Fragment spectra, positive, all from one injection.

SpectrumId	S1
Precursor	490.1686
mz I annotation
224.107 10000 C15H14NO+
242.118 5259 C15H16NO2+
105.032 2754 C7H5O+
225.109 1263
243.121 870
245.083 597
242.075 345
446.861 180
227.072 153
197.144 144
127.039 138
175.040 135
375.192 129
482.882 117
257.078 114
464.861 114
488.579 108
243.057 105
201.166 102
Tentative composition C24H28NO10+. Estimated probability 0.77. tR 3.1 min.

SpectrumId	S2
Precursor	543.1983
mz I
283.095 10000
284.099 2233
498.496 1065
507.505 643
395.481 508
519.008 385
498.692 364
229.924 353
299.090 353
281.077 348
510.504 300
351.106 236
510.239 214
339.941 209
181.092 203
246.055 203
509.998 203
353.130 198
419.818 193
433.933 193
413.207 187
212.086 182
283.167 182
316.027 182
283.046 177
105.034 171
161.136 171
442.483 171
Tentative composition C27H36KO9+. Another ion of the same compound would help confirm this. Estimated probability 0.63. tR 5.1 min.

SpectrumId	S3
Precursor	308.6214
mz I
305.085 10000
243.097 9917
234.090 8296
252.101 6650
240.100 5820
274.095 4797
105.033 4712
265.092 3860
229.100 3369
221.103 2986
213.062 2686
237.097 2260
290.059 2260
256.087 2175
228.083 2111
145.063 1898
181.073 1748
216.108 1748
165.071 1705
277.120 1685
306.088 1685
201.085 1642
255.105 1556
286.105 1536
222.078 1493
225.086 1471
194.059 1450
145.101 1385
Formula: undetermined. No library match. tR 5.7 min.

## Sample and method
Source: Citrus sinensis
Mass spectrometer: maXis 4G
Preparation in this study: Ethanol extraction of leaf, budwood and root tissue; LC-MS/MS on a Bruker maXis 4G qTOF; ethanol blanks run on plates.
This injection: strain: Hamlin scion; extract: ethanol; material: Roots
Title: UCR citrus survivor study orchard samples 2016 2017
